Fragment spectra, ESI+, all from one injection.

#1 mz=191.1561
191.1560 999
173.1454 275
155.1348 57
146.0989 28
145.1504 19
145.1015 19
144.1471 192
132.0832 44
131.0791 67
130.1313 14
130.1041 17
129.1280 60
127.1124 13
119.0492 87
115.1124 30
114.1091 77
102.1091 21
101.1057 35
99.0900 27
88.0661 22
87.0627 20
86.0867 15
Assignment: Precursor loses H2O to 173.1454, 2 H2O to 155.1348, C2H7N to 146.0989, C3H9N to 132.0832. Fragments with one fitting formula: 145.1015 C11H13+. Formula: undetermined. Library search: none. Eluted at 483 s.

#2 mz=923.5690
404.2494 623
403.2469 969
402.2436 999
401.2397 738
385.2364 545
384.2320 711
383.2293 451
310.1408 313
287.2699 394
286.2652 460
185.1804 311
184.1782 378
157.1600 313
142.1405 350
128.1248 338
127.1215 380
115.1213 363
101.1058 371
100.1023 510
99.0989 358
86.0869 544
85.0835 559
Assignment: Formula: undetermined. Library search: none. Eluted at 419 s.

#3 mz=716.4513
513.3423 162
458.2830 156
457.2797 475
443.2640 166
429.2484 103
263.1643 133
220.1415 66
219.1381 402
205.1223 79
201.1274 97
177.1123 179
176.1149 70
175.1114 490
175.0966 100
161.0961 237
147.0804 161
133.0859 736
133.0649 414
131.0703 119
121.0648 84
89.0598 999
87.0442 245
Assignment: Fragments with one fitting formula: 133.0859 C6H13O3+, 131.0703 C6H11O3+, 121.0648 C8H9O+, 89.0598 C4H9O2+, 87.0442 C4H7O2+. Formula: undetermined. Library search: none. Eluted at 475 s.

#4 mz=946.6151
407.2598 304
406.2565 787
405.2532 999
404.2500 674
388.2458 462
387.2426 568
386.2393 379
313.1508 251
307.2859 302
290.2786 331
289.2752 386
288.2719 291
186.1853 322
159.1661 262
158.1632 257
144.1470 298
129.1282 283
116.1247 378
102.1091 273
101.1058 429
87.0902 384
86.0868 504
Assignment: Formula: undetermined. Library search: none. Eluted at 409 s.

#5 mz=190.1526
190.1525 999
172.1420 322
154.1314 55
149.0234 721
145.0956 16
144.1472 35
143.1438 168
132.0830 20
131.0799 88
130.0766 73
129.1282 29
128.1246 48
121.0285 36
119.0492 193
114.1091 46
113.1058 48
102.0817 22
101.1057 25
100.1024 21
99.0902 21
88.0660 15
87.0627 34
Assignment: Precursor loses H2O to 172.1420, C3H9N to 131.0799. Formula: undetermined. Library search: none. Eluted at 485 s.

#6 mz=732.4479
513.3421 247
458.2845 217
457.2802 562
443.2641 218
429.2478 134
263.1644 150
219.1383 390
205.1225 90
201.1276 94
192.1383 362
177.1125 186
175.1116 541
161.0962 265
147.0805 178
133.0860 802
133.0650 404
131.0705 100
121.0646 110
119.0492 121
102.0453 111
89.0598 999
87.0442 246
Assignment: Best ion formula, uncertain: C34H67O16+. The selected precursor is its M+1 isotope peak. Eluted at 474 s.

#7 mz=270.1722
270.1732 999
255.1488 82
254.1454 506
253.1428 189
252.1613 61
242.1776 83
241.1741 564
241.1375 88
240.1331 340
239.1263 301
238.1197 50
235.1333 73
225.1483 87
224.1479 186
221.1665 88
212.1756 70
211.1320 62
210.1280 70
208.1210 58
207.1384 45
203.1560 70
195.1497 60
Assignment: Precursor loses H2O to 252.1613. Formula: undetermined. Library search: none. Eluted at 442 s.

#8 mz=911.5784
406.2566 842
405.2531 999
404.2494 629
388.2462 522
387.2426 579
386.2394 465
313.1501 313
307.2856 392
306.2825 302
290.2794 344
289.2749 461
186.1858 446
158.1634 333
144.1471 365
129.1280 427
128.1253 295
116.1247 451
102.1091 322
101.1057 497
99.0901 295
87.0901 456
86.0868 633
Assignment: Fragments with one fitting formula: 129.1280 C8H17O+. Formula: undetermined. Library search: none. Eluted at 408 s.

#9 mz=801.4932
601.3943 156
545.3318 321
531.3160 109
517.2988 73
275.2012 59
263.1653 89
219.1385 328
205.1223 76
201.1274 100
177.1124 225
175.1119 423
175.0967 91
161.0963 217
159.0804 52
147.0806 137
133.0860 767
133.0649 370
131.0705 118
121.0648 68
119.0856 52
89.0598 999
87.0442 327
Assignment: Fragments with one fitting formula: 133.0860 C6H13O3+, 131.0705 C6H11O3+, 121.0648 C8H9O+, 119.0856 C9H11+, 89.0598 C4H9O2+, 87.0442 C4H7O2+. Formula: undetermined. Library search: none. Eluted at 486 s.

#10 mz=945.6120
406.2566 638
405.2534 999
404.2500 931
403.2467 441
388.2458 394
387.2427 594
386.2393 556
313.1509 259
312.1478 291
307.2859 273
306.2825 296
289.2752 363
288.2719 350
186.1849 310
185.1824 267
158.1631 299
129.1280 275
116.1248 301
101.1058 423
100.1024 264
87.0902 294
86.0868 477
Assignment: Fragments with one fitting formula: 129.1280 C8H17O+. Formula: undetermined. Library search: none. Eluted at 416 s.

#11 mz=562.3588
527.3233 645 C28H47O9+ (H2O + NH3 lost)
377.2342 152
333.2066 248
289.1802 713 C18H25O3+
245.1537 473 C16H21O2+
227.1436 373 C16H19O+
189.0909 166 C12H13O2+
187.1117 172 C13H15O+
177.1126 182 C8H17O4+
165.0909 150 C10H13O2+
161.0963 470 C11H13O+
147.0807 119 C10H11O+
143.1068 268 C8H15O2+
133.0860 697 C6H13O3+
123.0808 130 C8H11O+
121.0648 300 C8H9O+
107.0855 119 C8H11+
97.1015 127 C7H13+
95.0855 121 C7H11+
95.0493 118 C6H7O+
89.0598 999 C4H9O2+
87.0443 121 C4H7O2+
Assignment: Best ion formula, uncertain: C28H52NO10+. Eluted at 503 s.

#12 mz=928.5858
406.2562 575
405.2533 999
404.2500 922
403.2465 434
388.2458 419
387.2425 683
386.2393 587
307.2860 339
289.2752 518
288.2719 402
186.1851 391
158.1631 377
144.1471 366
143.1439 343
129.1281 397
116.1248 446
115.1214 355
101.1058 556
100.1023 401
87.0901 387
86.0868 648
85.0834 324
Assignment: Fragments with one fitting formula: 129.1281 C8H17O+. Formula: undetermined. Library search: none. Eluted at 417 s.

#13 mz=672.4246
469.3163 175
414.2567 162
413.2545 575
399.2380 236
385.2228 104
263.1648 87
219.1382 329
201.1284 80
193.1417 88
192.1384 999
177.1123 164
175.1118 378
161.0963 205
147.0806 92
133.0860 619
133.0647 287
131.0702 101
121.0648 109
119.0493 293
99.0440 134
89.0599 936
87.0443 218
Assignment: Fragments with one fitting formula: 133.0860 C6H13O3+, 131.0702 C6H11O3+, 121.0648 C8H9O+, 99.0440 C5H7O2+, 89.0599 C4H9O2+, 87.0443 C4H7O2+. Formula: undetermined. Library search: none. Eluted at 473 s.

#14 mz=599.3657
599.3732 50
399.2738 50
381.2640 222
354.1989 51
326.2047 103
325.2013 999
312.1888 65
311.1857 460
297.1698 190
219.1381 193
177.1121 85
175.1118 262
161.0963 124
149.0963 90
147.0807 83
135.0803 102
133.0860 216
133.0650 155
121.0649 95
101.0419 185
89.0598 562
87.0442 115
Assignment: Ranked ion formulas (unconfirmed): C29H51N4O9+ 0.64. Top candidate: [M+H]+ of C29H50N4O9. Under C29H51N4O9+: fragment formulas: 399.2738 C22H39O6+, 381.2640 C22H37O5+, 297.1698 C16H25O5+, 219.1381 C14H19O2+, 177.1121 C8H17O4+, 175.1118 C12H15O+, 161.0963 C11H13O+, 149.0963 C10H13O+, 147.0807 C10H11O+, 135.0803 C9H11O+, 133.0860 C6H13O3+, 133.0650 C9H9O+, 121.0649 C8H9O+, 89.0598 C4H9O2+, 87.0442 C4H7O2+. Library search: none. Eluted at 453 s.

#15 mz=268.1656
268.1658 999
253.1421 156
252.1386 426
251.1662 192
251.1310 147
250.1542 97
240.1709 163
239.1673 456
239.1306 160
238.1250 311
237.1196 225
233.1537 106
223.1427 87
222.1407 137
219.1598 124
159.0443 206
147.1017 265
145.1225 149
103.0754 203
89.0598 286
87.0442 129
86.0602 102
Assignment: Precursor loses H2O to 250.1542. Fragments with one fitting formula: 147.1017 C7H15O3+, 145.1225 C8H17O2+, 103.0754 C5H11O2+, 89.0598 C4H9O2+, 87.0442 C4H7O2+, 86.0602 C4H8NO+. Formula: undetermined. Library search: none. Eluted at 444 s.

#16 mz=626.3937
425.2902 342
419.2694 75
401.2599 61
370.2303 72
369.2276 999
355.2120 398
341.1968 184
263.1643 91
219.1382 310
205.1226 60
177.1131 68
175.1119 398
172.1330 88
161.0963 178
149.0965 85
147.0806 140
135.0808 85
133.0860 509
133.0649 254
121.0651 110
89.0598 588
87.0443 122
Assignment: Fragments with one fitting formula: 149.0965 C10H13O+, 135.0808 C9H11O+, 133.0860 C6H13O3+, 121.0651 C8H9O+, 89.0598 C4H9O2+, 87.0443 C4H7O2+. Formula: undetermined. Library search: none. Eluted at 463 s.

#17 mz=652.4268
599.3770 66
559.3502 138 C29H51O10+ (C3H11NO2 lost)
233.1538 171 C15H21O2+
205.1227 87 C13H17O2+
199.1115 76 C14H15O+
189.1276 202 C13H17O+
187.1119 73 C13H15O+
177.1127 196 C8H17O4+
177.0912 110 C11H13O2+
175.0968 140 C8H15O4+
173.0964 207 C12H13O+
161.0963 158 C11H13O+
159.0812 65 C11H11O+
147.0807 126 C10H11O+
135.0806 122 C9H11O+
133.0861 765 C6H13O3+
133.0651 252 C9H9O+
131.0703 154 C6H11O3+
121.0645 71 C8H9O+
105.0700 69 C8H9+
89.0599 999 C4H9O2+
87.0442 575 C4H7O2+
Assignment: Best ion formula, uncertain: C32H62NO12+. This spectrum alone may not be enough to confirm it. Eluted at 456 s.
Ranked candidates for C32H58O12 [M+NH4]+: CC(C)(C)c1ccc(OCCOCCOCCOCCOCCOCCOCCOCCOCCOCCOCCO)cc1 (in silico): 16%; none of these: 84%

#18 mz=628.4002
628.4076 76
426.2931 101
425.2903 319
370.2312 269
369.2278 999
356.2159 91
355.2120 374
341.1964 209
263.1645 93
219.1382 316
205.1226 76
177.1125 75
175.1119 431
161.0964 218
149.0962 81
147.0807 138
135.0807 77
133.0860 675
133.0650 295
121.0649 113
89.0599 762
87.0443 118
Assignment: Fragments with one fitting formula: 149.0962 C10H13O+, 135.0807 C9H11O+, 133.0860 C6H13O3+, 121.0649 C8H9O+, 89.0599 C4H9O2+, 87.0443 C4H7O2+. Formula: undetermined. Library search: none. Eluted at 463 s.

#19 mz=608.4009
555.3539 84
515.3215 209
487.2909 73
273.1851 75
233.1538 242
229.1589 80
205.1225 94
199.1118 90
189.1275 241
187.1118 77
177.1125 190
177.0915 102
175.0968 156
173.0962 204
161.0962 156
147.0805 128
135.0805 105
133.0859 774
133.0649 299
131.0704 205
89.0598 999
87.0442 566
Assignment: Ranked ion formulas (unconfirmed): C30H58NO11+ 0.68. Top candidate: [M+NH4]+ of C30H54O11. Under C30H58NO11+: fragment formulas: 555.3539 C30H51O9+, 515.3215 C27H47O9+, 273.1851 C18H25O2+, 233.1538 C15H21O2+, 229.1589 C16H21O+, 205.1225 C13H17O2+, 199.1118 C14H15O+, 189.1275 C13H17O+, 187.1118 C13H15O+, 177.1125 C8H17O4+, 177.0915 C11H13O2+, 175.0968 C8H15O4+, 173.0962 C12H13O+, 161.0962 C11H13O+, 147.0805 C10H11O+, 135.0805 C9H11O+, 133.0859 C6H13O3+, 133.0649 C9H9O+, 131.0704 C6H11O3+, 89.0598 C4H9O2+, 87.0442 C4H7O2+. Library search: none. Eluted at 452 s.

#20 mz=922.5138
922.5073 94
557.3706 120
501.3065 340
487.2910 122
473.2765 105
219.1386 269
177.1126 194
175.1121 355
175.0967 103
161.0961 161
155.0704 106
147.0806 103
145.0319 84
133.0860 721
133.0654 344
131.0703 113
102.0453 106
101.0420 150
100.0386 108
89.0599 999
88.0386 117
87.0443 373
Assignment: Fragments with one fitting formula: 155.0704 C8H11O3+, 133.0860 C6H13O3+, 131.0703 C6H11O3+, 89.0599 C4H9O2+, 87.0443 C4H7O2+. Formula: undetermined. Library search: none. Eluted at 489 s.

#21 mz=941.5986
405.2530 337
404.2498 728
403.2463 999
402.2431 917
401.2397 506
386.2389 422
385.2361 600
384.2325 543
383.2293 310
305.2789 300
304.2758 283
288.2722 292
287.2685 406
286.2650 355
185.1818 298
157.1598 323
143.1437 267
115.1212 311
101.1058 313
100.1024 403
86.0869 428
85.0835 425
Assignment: Fragments with one fitting formula: 143.1437 C9H19O+. Formula: undetermined. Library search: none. Eluted at 413 s.

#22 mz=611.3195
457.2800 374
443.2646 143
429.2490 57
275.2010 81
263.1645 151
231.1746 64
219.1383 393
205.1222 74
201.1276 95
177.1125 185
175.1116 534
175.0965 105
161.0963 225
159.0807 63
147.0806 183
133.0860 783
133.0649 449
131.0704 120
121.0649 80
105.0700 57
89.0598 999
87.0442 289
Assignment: Fragments with one fitting formula: 133.0860 C6H13O3+, 131.0704 C6H11O3+, 121.0649 C8H9O+, 105.0700 C8H9+, 89.0598 C4H9O2+, 87.0442 C4H7O2+. Ranked ion formulas (unconfirmed): C28H52O12P+ 0.35; C35H47O9+ 0.18; C33H48NaO9+ 0.16. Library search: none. Eluted at 415 s.

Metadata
Source given for the study: environmental samples
MS platform: Q Exactive
Preparation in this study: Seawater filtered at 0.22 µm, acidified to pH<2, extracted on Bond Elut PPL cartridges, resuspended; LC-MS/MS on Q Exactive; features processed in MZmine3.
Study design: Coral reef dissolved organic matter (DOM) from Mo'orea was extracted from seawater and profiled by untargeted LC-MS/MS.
Setting: coral reef, Mo'orea
Material: seawater DOM (PPL extract)
Method: Q Exactive LC-MS/MS, PPL extract
Study: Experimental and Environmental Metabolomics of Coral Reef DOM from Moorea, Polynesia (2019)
